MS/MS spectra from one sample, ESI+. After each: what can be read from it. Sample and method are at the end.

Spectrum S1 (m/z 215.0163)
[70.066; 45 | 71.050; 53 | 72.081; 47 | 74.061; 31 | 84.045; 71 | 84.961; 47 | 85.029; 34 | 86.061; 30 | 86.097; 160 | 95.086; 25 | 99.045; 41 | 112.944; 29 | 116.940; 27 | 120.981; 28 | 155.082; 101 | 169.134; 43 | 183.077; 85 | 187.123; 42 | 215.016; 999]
Fragments with one fitting formula: 85.029 C4H5O2+. RT = 312 s

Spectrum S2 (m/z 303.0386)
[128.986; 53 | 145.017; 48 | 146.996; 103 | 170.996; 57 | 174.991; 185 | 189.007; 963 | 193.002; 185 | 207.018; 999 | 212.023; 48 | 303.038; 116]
Likely metal adduct ion. Estimated probability 0.81. RT = 323 s

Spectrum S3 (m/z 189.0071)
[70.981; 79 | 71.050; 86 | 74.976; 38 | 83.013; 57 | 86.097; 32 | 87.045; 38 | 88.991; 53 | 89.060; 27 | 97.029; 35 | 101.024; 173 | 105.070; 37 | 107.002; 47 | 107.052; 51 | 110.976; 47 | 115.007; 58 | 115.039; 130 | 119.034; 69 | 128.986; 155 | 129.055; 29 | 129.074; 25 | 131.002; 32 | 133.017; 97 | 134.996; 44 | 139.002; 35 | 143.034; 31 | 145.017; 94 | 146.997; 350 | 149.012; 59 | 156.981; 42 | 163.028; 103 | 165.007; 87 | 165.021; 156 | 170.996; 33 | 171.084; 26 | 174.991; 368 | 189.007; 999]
Reads as calcium adduct ion (CaC6H8NO2Na+). Estimated probability 0.61. RT = 321 s

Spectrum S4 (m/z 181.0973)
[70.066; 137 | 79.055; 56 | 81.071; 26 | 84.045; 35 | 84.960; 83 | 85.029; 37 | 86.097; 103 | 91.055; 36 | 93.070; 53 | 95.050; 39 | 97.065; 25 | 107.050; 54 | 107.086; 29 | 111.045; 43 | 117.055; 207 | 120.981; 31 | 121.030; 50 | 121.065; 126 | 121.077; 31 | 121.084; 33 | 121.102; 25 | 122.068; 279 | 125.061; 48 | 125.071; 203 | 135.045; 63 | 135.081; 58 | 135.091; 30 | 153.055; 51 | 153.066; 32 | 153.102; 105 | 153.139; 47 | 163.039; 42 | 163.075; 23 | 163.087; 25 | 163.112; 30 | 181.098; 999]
Neutral losses: CO to 153.102, C2H4 to 153.066, CH2O2 to 135.091, C2H4O2 to 121.077. Ion formula C9H13N2O2+; adduct and structure open. Estimated probability 0.98. RT = 310 s

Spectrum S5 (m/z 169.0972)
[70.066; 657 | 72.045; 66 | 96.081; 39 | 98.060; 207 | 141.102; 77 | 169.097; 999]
Neutral losses: CO to 141.102. [M+H]+ of C8H12N2O2, probably Cyclo(-Ala-Pro), CC1N=C(O)C2CCCN2C1=O. Estimated probability 0.71. RT = 320 s.
Possible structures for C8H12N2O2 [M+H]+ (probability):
  Cyclo(-Ala-Pro), CC1N=C(O)C2CCCN2C1=O 0.71
  not listed 0.29

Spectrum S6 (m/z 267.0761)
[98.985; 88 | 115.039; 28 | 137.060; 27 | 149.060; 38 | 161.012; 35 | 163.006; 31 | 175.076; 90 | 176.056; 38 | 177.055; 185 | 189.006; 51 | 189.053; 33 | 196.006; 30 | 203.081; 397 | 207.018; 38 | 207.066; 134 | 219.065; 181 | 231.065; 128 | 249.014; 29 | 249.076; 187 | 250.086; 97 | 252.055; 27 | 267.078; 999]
Reads as calcium adduct ion (CaC9H18NO4Na+). Estimated probability 0.59. RT = 318 s

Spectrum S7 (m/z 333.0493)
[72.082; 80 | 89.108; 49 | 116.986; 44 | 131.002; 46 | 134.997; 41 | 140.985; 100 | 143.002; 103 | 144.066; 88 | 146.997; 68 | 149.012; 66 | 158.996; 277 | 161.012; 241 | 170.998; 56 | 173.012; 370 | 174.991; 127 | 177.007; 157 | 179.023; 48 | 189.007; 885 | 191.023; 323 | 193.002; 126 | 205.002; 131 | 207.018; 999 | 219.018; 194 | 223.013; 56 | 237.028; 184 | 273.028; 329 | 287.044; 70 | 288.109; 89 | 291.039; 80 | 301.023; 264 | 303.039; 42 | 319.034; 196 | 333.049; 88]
Likely metal adduct ion. Estimated probability 0.59. RT = 319 s

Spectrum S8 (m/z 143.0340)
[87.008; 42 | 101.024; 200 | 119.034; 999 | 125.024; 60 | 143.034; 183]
Neutral losses: C2H2O to 101.024. Ion formula C6H7O4+; adduct and structure open. RT = 304 s

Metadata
Organism listed for the study: Streptomyces
Acquired on: Q Exactive
Run details: extract: methanol; genotype: wild type
Study: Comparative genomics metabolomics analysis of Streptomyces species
